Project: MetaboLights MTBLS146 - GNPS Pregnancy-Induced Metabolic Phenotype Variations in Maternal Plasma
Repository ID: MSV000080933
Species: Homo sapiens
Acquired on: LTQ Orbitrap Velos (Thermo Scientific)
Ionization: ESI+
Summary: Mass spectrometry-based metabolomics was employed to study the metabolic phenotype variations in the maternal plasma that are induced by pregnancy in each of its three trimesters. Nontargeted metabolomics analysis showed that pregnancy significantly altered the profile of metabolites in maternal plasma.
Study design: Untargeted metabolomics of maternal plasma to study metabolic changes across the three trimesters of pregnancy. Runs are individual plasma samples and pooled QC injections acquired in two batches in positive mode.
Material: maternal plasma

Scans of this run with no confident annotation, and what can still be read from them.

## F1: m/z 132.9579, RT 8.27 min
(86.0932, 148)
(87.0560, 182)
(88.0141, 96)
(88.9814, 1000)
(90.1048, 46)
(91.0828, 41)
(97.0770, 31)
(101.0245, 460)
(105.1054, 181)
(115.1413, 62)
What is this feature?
Likely inorganic or metal-containing ion. A better scan would help confirm this. Confidence 0.53.

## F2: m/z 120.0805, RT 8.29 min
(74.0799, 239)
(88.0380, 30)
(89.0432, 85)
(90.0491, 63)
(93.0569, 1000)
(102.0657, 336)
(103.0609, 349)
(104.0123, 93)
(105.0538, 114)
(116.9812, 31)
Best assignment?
Ion formula probably C8H10N+. A better scan would help confirm this. Some main peaks are unassigned, so the spectrum may be mixed.

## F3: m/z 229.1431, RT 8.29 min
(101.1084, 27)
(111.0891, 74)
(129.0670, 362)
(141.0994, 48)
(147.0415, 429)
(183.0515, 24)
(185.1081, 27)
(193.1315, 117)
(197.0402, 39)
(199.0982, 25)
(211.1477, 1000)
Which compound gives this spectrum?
Ion formula probably C12H21O4+. A better scan would help confirm this. Some main peaks are unassigned, so the spectrum may be mixed.

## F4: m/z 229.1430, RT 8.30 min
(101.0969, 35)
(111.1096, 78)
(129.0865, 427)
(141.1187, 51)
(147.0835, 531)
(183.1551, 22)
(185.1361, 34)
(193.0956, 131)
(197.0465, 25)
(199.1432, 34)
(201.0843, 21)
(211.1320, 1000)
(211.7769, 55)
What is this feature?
Ion formula probably C12H21O4+. A better scan would help confirm this. Some main peaks are unassigned, so the spectrum may be mixed.

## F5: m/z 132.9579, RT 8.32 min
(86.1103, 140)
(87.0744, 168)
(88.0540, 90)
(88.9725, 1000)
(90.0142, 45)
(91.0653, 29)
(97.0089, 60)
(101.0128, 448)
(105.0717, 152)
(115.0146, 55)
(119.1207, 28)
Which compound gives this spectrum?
Likely inorganic or metal-containing ion. A better scan would help confirm this. Confidence 0.70.

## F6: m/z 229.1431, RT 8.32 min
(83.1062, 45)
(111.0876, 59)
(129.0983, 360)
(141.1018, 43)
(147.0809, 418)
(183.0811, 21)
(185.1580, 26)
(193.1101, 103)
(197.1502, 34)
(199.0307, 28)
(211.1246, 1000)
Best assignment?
Ion formula probably C12H21O4+. A better scan would help confirm this. Some main peaks are unassigned, so the spectrum may be mixed.

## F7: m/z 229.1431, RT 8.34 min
(129.0907, 381) <C7H13O2+>
(141.0802, 40)
(147.0548, 402)
(184.9092, 29)
(193.1036, 116)
(197.0074, 38)
(199.0331, 32)
(211.1318, 1000) <C12H19O3+>
Identity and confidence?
C12H21O4+; most likely C12H20O4 as [M+H]+. No structure assigned. A better scan would help confirm this. Confidence 0.71.

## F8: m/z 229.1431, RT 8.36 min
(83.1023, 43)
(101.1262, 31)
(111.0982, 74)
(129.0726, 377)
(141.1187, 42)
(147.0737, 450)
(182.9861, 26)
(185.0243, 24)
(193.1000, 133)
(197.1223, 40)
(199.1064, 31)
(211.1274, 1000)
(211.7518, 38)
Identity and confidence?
Ion formula probably C12H21O4+. A better scan would help confirm this. Some main peaks are unassigned, so the spectrum may be mixed.

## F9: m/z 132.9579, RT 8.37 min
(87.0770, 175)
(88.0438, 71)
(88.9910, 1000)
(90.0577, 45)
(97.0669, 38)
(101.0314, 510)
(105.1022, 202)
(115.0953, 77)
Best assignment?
Likely inorganic or metal-containing ion. A better scan would help confirm this. Confidence 0.62.

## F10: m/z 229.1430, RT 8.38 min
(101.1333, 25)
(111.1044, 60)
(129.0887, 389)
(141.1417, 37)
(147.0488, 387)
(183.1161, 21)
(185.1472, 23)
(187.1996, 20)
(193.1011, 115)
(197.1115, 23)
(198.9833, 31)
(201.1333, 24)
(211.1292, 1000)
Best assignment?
Ion formula probably C12H21O4+. A better scan would help confirm this.

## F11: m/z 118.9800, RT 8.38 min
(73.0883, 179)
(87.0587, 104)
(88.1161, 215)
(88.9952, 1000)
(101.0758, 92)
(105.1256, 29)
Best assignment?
Likely inorganic or metal-containing ion. A better scan would help confirm this. Confidence 0.78.

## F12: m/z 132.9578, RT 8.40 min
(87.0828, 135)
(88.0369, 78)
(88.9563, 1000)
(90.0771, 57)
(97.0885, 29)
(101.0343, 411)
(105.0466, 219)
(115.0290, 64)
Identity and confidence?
Likely inorganic or metal-containing ion. A better scan would help confirm this. Confidence 0.68.

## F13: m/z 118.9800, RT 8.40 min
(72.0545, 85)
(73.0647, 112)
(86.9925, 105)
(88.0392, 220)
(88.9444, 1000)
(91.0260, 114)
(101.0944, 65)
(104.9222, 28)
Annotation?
Likely inorganic or metal-containing ion. A better scan would help confirm this. Confidence 0.78.

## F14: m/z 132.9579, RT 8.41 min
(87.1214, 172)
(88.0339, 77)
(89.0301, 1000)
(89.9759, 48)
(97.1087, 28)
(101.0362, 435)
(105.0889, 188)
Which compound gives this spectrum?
Likely inorganic or metal-containing ion. A better scan would help confirm this. Confidence 0.62.

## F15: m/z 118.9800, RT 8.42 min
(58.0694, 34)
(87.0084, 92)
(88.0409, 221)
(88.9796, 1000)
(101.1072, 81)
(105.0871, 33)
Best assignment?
Likely inorganic or metal-containing ion. A better scan would help confirm this. Confidence 0.78.

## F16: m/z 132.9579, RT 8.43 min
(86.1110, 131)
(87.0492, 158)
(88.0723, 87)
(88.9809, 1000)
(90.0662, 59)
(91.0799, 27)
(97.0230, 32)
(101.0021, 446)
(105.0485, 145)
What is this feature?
Likely inorganic or metal-containing ion. A better scan would help confirm this. Confidence 0.68.

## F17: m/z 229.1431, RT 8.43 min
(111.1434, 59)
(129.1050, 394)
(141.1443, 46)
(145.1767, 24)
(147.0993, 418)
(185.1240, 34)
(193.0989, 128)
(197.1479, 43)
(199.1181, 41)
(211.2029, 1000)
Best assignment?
Ion formula probably C12H21O4+. A better scan would help confirm this. Some main peaks are unassigned, so the spectrum may be mixed.

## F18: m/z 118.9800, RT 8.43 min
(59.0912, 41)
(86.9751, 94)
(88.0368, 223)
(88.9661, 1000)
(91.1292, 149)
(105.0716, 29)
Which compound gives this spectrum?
Likely inorganic or metal-containing ion. A better scan would help confirm this. Confidence 0.78.

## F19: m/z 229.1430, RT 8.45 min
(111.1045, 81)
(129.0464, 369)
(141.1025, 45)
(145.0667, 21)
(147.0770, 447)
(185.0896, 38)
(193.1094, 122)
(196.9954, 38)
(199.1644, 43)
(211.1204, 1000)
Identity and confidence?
Ion formula probably C12H21O4+. A better scan would help confirm this. Some main peaks are unassigned, so the spectrum may be mixed.

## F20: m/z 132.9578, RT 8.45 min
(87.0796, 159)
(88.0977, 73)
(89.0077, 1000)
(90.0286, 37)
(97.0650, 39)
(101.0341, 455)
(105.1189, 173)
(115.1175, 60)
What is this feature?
Likely inorganic or metal-containing ion. A better scan would help confirm this. Confidence 0.68.

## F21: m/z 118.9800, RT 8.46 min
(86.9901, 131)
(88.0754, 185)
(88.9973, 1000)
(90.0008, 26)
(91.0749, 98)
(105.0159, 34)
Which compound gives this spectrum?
Likely inorganic or metal-containing ion. A better scan would help confirm this. Confidence 0.78.

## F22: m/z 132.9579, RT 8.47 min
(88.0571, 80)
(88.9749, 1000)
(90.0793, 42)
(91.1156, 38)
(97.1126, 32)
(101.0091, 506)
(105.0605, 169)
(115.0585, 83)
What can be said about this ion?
Likely inorganic or metal-containing ion. A better scan would help confirm this. Confidence 0.66.

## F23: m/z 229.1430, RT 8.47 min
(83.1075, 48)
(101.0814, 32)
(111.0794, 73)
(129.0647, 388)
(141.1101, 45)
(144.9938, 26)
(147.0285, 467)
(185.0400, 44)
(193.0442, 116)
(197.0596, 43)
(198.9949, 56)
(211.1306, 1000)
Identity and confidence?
Ion formula probably C12H21O4+. A better scan would help confirm this.

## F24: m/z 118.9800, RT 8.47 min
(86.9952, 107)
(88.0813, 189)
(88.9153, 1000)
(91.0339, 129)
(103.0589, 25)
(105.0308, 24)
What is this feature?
Likely inorganic or metal-containing ion. Confidence 0.80.

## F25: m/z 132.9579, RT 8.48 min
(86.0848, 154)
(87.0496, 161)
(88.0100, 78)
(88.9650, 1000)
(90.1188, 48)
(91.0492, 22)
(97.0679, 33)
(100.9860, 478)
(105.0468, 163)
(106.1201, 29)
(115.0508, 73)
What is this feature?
Likely inorganic or metal-containing ion. A better scan would help confirm this. Confidence 0.71.
